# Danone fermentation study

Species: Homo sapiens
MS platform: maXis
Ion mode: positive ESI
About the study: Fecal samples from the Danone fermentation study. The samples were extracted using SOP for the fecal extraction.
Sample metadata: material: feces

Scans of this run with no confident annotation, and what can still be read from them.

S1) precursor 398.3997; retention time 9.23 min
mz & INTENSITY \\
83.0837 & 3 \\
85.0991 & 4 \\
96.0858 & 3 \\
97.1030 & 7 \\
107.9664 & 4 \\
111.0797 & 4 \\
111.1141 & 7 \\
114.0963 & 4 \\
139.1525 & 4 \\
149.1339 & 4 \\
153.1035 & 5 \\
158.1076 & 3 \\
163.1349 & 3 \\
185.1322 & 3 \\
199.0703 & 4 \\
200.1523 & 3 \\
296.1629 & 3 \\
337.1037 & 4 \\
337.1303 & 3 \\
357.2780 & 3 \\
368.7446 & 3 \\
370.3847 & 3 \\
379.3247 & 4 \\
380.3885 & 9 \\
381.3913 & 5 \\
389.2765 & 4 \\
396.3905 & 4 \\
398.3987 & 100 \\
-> The ion is C25H52NO2+.

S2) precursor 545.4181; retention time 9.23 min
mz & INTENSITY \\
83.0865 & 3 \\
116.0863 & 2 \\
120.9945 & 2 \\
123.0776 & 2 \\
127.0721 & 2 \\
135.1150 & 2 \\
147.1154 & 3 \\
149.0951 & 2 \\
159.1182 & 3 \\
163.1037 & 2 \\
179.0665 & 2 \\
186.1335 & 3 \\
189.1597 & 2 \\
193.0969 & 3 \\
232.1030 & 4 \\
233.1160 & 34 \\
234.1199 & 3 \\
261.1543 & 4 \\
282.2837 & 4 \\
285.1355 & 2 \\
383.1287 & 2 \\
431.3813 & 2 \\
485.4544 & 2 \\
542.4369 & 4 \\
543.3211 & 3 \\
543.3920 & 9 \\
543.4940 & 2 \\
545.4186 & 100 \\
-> Tentative composition C34H57O5+. A better scan would help confirm this.

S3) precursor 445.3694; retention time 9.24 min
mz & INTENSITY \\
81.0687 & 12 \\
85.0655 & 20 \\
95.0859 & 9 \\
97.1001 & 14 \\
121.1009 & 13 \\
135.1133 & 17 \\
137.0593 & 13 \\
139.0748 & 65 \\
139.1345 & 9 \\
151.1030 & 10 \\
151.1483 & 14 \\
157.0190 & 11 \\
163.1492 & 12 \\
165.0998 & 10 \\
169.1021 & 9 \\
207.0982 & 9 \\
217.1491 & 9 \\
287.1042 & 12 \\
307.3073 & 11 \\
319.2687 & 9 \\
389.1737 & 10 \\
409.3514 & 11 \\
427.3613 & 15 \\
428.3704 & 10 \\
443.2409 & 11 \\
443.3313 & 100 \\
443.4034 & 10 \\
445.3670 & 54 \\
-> Tentative composition C29H49O3+. A better scan would help confirm this.

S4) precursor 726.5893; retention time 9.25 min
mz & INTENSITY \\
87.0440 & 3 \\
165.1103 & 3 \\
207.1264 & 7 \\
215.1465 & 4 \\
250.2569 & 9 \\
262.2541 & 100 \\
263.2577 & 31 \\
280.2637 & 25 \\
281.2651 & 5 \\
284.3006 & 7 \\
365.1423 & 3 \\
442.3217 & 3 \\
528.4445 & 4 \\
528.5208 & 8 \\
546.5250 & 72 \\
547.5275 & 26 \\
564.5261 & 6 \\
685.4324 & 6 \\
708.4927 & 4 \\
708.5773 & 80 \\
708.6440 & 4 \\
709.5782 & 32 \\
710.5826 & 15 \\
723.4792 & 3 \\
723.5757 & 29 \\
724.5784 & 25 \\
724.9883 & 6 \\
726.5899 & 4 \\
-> A weak lead: HexCer 36:2;O2, C42H79NO8, [M+H]+.

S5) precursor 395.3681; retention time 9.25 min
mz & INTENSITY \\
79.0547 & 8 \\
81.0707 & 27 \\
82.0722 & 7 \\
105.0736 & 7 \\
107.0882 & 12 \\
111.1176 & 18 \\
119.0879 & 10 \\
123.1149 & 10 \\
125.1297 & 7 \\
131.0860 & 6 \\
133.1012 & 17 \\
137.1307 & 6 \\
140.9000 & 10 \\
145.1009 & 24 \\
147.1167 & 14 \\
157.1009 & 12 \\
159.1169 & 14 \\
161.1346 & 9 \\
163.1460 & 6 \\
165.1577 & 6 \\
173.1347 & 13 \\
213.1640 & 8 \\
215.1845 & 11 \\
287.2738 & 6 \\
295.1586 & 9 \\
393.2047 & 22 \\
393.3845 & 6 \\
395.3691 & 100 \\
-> Tentative composition C29H47+.

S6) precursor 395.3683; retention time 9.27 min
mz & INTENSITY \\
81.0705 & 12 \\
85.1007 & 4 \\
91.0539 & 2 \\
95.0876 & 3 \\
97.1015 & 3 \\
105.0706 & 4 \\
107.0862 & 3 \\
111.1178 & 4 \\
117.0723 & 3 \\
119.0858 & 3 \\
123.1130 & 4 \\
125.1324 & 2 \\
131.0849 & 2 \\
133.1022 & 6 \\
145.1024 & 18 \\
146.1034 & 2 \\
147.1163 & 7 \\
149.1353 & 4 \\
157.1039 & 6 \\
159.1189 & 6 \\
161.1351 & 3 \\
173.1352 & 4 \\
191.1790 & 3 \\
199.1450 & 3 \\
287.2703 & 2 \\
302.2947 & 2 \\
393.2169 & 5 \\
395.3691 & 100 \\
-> Tentative composition C29H47+. Class: Steroids and steroid derivatives. A better scan would help confirm this.

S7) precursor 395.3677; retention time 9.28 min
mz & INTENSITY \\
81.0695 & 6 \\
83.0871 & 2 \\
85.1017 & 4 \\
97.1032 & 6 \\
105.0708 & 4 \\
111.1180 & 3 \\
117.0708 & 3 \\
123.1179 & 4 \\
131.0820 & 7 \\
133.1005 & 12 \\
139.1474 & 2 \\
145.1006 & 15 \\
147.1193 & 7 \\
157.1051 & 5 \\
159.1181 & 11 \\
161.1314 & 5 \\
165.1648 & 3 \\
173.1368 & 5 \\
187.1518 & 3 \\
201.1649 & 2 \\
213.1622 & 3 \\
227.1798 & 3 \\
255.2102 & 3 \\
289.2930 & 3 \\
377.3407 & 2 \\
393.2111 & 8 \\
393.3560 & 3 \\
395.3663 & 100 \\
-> Tentative composition C29H47+.

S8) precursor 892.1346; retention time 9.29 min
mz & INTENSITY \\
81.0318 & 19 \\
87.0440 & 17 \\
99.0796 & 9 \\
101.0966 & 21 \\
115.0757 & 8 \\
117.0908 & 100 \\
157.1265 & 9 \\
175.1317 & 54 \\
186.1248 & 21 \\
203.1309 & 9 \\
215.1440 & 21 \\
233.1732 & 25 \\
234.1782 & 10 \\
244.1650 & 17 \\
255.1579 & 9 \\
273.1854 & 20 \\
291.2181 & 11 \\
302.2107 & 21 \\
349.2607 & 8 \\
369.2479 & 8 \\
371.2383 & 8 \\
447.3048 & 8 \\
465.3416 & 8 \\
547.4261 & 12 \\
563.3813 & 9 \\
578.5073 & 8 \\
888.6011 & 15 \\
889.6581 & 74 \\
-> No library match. No confident formula. Low-mass fragments fit 115.0757 C6H11O2+, 101.0966 C6H13O+, 87.0440 C4H7O2+.

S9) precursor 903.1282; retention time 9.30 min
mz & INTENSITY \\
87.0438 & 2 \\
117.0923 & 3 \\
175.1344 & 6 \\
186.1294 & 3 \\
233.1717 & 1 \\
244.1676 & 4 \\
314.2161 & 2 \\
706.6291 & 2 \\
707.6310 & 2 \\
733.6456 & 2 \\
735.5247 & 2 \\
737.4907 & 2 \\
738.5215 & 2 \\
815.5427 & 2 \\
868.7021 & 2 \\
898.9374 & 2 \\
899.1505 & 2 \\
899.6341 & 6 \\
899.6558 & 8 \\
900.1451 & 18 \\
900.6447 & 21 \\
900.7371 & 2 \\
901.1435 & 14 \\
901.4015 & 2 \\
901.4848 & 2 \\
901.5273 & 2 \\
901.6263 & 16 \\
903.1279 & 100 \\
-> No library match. No confident formula. Low-mass fragments fit 87.0438 C4H7O2+.

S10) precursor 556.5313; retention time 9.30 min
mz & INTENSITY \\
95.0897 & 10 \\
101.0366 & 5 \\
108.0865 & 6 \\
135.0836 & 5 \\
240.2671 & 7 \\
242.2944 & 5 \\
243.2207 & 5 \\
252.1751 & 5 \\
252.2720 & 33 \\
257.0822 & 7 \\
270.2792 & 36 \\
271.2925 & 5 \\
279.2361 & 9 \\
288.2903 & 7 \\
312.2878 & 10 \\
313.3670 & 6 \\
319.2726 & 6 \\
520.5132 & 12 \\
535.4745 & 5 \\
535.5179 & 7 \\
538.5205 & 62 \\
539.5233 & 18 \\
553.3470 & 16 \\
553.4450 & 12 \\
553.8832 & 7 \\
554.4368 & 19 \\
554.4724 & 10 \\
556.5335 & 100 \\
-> C34H70NO4+; most likely C34H69NO4 as [M+H]+. No structure assigned.

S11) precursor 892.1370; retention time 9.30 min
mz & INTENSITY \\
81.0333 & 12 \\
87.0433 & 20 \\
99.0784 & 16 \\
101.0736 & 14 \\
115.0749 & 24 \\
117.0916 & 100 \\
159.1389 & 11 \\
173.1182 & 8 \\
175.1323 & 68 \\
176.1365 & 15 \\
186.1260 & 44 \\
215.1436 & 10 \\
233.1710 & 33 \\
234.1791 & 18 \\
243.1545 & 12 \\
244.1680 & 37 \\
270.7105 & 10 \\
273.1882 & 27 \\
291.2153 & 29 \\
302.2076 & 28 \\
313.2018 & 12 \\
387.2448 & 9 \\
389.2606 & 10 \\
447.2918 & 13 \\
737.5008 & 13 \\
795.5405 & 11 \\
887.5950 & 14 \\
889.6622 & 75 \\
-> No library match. No confident formula. Low-mass fragments fit 173.1182 C9H17O3+, 159.1389 C9H19O2+, 117.0916 C6H13O2+.

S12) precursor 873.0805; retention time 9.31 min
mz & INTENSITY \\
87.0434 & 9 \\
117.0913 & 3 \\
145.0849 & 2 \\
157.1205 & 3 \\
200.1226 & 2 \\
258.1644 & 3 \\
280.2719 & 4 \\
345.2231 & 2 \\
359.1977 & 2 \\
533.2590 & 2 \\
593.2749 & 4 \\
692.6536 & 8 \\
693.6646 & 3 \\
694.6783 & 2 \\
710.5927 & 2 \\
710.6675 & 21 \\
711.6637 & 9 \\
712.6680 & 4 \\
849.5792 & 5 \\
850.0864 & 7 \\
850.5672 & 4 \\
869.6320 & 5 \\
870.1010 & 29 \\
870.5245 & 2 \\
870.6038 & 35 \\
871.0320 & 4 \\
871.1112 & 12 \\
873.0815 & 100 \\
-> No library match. No confident formula. Low-mass fragments fit 117.0913 C6H13O2+.

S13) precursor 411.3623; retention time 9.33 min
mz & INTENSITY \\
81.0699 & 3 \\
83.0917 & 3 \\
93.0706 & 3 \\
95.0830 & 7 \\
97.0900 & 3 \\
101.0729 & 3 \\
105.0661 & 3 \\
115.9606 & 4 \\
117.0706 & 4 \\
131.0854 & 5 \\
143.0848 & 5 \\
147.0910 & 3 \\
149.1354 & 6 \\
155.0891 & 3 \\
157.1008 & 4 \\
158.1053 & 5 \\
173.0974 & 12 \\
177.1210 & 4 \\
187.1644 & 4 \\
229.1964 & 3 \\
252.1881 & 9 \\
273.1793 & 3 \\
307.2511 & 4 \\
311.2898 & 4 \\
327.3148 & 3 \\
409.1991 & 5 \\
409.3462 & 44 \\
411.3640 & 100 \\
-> Tentative composition C29H47O+.

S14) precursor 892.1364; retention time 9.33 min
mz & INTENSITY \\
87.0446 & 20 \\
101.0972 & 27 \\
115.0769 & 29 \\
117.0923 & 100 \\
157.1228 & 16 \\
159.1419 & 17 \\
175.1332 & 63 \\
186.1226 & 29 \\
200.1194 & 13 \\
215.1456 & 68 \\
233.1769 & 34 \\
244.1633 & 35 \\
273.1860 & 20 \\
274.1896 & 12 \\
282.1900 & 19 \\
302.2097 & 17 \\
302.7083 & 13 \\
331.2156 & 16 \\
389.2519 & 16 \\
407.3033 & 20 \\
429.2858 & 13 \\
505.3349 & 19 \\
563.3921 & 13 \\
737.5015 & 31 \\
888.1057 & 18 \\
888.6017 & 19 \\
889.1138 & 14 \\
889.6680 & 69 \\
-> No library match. No confident formula. Low-mass fragments fit 157.1228 C9H17O2+, 87.0446 C4H7O2+.

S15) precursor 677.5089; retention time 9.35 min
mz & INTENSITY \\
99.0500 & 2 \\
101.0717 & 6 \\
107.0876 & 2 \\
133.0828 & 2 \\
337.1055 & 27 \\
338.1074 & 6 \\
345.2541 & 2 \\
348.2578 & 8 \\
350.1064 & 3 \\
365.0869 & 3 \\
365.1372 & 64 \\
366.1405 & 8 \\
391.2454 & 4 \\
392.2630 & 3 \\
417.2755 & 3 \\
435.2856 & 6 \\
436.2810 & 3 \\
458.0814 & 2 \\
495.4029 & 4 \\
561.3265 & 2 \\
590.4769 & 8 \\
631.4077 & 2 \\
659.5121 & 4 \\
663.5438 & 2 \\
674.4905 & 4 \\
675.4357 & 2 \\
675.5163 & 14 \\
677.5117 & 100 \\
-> Tentative composition C37H70N2NaO7+.

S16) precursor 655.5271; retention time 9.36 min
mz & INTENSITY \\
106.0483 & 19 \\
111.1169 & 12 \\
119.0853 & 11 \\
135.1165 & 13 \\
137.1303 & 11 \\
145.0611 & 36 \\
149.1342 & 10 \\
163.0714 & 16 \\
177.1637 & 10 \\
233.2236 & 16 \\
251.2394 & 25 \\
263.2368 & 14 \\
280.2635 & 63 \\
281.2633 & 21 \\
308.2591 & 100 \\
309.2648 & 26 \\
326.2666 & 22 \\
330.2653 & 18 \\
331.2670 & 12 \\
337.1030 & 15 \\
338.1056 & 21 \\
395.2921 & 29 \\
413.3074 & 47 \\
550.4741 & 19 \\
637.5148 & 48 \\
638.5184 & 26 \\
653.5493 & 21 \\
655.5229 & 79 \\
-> C37H71N2O7+; most likely C37H70N2O7 as [M+H]+. No structure assigned. Class: Carboxylic acids and derivatives.
Ranked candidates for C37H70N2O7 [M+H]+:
CC(C)CCCCCCCCCCCC(=O)OC(CCCCCCCCCCCC(C)C)CC(=O)NCC(=O)NC(CO)C(=O)O (0.30)
NAGlySer 15:0/17:0, CCCCCCCCCCCCCCC(=O)OC(CCCCCCCC)CCCCCCCC(=O)NCC(=O)NC(CO)C(=O)O (0.05)
something else (0.65)

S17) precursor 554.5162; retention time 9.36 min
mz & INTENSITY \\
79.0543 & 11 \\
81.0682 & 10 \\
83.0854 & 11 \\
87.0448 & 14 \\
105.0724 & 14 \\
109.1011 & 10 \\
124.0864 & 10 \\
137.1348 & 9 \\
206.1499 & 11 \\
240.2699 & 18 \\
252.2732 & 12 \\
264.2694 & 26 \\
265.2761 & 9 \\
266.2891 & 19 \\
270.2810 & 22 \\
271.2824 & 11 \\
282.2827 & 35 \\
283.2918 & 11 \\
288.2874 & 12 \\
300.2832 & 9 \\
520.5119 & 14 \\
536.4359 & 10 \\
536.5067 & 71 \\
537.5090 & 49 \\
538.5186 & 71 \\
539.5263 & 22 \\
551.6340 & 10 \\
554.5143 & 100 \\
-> The ion is C34H68NO4+. A better scan would help confirm this.

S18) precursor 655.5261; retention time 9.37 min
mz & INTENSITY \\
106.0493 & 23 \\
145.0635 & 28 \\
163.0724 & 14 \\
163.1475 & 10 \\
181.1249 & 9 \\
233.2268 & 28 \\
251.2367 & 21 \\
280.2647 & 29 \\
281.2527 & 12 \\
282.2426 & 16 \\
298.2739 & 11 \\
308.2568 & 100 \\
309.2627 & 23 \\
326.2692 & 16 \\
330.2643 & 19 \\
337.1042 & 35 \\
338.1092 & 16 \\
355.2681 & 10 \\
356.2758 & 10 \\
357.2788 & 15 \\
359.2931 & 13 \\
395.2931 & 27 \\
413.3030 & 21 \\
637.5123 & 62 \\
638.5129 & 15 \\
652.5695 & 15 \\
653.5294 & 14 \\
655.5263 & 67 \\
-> The ion is C37H71N2O7+.

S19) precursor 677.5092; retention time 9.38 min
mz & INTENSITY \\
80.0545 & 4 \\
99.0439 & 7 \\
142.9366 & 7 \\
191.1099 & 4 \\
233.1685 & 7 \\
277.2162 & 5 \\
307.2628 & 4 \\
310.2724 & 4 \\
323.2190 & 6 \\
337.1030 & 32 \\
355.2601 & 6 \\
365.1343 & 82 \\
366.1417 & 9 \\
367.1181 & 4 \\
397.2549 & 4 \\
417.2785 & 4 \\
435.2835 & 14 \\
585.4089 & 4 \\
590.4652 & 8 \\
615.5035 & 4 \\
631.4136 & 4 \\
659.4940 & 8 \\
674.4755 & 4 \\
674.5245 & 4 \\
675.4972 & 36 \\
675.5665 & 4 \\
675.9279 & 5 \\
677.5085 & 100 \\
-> Tentative composition C37H70N2NaO7+. A better scan would help confirm this.
